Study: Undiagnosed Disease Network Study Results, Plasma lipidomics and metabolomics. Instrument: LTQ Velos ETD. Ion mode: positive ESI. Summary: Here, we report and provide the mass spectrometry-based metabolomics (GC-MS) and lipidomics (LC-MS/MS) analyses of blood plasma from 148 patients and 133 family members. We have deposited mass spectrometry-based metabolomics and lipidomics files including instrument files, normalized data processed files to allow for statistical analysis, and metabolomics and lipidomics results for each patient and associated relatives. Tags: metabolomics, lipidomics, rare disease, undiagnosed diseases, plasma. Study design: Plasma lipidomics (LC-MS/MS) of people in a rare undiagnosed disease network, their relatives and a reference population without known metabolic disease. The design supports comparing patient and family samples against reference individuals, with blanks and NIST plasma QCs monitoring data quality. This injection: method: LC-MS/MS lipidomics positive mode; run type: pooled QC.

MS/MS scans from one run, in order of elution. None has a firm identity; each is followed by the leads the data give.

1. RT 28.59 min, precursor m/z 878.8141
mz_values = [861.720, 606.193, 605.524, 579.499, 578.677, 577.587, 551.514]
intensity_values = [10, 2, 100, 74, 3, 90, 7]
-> Tentative composition C55H108NO6+.

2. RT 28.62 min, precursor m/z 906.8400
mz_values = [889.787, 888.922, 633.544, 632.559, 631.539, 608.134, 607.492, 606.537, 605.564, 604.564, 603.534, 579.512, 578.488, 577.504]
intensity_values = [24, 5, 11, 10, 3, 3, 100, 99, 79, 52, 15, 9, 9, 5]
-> Tentative composition C57H110NO6+. The selected precursor is its M+2 isotope peak.

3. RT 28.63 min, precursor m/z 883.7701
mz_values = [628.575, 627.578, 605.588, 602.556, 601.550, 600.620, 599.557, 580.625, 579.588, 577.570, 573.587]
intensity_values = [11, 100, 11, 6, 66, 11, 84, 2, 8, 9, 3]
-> The ion is C55H104NaO6+. A better scan would help confirm this.

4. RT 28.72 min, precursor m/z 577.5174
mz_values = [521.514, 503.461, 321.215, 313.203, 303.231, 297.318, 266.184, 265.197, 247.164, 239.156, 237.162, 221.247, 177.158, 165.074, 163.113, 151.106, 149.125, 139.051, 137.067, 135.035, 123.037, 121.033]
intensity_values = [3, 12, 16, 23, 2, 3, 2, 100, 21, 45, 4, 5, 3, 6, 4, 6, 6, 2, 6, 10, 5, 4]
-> The ion is C37H69O4+. A better scan would help confirm this.

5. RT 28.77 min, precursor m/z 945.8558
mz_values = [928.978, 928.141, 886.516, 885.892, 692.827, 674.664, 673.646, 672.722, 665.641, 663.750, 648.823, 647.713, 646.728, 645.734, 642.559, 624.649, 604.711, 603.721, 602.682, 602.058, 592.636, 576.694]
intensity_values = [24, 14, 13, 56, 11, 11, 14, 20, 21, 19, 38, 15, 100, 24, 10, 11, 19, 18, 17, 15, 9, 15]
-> Tentative composition C59H113N2O6+. This ion alone may not settle the call.

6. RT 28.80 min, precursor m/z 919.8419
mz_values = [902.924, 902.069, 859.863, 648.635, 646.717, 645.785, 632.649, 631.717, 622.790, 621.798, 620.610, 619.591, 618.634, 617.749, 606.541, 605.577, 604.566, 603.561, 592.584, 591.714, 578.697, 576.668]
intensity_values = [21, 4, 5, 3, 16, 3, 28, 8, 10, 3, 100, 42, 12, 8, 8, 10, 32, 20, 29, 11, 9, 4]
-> Tentative composition C57H111N2O6+. This ion alone may not settle the call. Confidence 0.58.
Peak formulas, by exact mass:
604.566 C39H74NO3+

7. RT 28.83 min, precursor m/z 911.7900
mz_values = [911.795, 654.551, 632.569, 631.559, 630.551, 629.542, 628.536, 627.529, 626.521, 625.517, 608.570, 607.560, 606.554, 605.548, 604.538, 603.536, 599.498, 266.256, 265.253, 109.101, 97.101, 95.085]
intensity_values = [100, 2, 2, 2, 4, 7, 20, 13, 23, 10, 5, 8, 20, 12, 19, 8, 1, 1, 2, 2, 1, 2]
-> Tentative composition C57H106NaO6+. The selected precursor is its M+2 isotope peak. Confidence 0.80.

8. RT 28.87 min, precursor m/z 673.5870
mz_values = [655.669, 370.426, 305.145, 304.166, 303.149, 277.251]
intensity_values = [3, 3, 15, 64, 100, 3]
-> The ion is C45H78NaO2+. A better scan would help confirm this.

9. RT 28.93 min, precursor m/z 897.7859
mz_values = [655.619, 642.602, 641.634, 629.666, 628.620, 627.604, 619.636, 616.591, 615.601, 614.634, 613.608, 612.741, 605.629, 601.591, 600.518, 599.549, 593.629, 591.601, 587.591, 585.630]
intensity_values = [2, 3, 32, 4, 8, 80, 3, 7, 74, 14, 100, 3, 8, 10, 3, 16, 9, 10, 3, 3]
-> Tentative composition C56H106NaO6+. A better scan would help confirm this.

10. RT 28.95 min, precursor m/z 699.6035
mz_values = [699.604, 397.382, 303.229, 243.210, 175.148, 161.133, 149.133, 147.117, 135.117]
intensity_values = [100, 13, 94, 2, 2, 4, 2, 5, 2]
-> [M+Na]+ of C47H80O2; probably SE 29:1/18:2, CCCCCC=CCC=CCCCCCCCC(=O)OC1CCC2(C)C(=CCC3C2CCC2(C)C(C(C)CCC(CC)C(C)C)CCC32)C1 or a near isomer. Likely class: Steroids and steroid derivatives. Confidence 0.79.
Chance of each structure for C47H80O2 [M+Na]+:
SE 29:1/18:2, CCCCCC=CCC=CCCCCCCCC(=O)OC1CCC2(C)C(=CCC3C2CCC2(C)C(C(C)CCC(CC)C(C)C)CCC32)C1 0.79
not listed 0.21
Peak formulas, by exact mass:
147.117 C11H15+
161.133 C12H17+
303.229 C18H32NaO2+
397.382 C29H49+
699.604 precursor

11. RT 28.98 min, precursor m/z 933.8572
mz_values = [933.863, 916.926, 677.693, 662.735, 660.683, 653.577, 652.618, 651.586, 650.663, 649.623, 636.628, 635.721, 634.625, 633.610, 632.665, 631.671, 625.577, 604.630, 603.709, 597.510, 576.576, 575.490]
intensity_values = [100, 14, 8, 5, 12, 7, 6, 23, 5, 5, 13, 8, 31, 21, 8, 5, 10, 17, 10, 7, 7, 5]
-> Tentative composition C58H113N2O6+. A better scan would help confirm this.

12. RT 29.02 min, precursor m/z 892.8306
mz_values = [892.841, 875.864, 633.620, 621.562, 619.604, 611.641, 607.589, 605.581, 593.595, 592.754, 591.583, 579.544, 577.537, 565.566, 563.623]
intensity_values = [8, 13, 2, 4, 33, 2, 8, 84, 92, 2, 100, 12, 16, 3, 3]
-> Tentative composition C56H110NO6+. A better scan would help confirm this.

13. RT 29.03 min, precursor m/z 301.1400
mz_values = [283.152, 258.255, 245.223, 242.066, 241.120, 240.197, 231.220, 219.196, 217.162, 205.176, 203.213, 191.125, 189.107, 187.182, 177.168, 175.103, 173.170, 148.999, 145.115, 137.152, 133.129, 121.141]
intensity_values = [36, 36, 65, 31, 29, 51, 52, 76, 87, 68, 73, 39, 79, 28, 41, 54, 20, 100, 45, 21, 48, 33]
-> Tentative composition C16H22NaO4+. A better scan would help confirm this. Much of the strong signal is not assigned to this ion.

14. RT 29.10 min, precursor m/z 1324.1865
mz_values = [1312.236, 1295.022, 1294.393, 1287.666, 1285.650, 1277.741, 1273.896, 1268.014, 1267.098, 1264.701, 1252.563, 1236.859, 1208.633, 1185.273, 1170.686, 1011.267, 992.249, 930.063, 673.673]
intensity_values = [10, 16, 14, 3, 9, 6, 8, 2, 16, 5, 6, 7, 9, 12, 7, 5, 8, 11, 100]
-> Tentative composition C90H156NaO4+. This ion alone may not settle the call. Much of the strong signal is not assigned to this ion.

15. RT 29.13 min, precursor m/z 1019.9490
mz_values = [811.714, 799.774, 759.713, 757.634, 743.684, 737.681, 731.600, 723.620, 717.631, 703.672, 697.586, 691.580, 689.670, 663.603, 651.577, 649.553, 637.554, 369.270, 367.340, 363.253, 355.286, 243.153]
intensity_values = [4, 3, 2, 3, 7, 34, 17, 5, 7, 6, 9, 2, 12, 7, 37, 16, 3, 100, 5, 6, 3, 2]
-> Tentative composition C72H123O2+. A better scan would help confirm this. Much of the strong signal is not assigned to this ion.

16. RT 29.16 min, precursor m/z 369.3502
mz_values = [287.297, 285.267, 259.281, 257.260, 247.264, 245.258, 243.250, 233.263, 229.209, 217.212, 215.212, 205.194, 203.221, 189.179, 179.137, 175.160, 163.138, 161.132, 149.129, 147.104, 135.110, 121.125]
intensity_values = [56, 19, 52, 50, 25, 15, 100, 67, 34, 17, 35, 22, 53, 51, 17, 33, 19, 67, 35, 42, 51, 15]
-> The ion is C27H45+. A better scan would help confirm this. Much of the strong signal is not assigned to this ion.

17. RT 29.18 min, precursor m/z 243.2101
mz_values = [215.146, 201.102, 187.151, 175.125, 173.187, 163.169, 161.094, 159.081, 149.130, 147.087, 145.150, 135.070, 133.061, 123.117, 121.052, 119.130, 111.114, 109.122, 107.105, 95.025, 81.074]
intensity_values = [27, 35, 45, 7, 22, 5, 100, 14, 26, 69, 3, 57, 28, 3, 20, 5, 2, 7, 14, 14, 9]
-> The ion is C18H27+. A better scan would help confirm this. Much of the strong signal is not assigned to this ion.

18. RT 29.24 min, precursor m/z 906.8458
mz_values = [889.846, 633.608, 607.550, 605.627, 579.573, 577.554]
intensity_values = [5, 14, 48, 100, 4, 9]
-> Tentative composition C57H112NO6+. A better scan would help confirm this.

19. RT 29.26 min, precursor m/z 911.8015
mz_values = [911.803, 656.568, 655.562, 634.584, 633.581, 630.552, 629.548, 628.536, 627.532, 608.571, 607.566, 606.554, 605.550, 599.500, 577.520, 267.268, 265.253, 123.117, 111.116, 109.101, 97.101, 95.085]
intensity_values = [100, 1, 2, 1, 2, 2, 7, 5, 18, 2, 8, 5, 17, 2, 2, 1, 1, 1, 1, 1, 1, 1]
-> C57H108NaO6+; most likely C57H108O6 as [M+Na]+. No structure assigned. Likely class: Glycerolipids. Confidence 0.87.
Peak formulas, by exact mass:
95.085 C7H11+
109.101 C8H13+
265.253 C18H33O+
267.268 C18H35O+
577.520 C37H69O4+
599.500 C37H68NaO4+
627.532 C39H72NaO4+
655.562 C41H76NaO4+
911.803 precursor

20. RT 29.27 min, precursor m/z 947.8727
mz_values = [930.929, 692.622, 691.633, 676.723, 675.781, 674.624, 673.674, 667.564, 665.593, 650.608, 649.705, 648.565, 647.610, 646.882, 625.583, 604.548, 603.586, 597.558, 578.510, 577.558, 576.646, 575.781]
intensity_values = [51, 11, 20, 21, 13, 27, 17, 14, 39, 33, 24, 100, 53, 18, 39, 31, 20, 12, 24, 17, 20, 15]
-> Tentative composition C59H115N2O6+. A better scan would help confirm this. Confidence 0.72.
Peak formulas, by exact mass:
576.646 C40H82N+
577.558 C38H73O3+
597.558 C36H73N2O4+
604.548 C35H74NO6+
647.610 C41H79N2O3+
648.565 C41H76O5+•
650.608 C41H80NO4+
667.564 C39H75N2O6+
691.633 C43H83N2O4+
692.622 C43H82NO5+

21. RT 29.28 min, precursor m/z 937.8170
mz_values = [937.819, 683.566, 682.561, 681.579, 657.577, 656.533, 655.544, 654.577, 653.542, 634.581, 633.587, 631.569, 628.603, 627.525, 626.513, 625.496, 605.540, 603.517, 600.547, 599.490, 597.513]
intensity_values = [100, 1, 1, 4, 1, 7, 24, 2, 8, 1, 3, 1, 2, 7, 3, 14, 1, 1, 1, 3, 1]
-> Tentative composition C59H110NaO6+. A better scan would help confirm this.

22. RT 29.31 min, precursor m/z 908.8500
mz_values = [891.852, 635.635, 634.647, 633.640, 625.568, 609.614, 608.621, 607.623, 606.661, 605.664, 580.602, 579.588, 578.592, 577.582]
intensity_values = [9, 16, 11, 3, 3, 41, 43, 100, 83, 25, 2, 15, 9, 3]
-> Tentative composition C57H112NO6+. The selected precursor is its M+2 isotope peak.
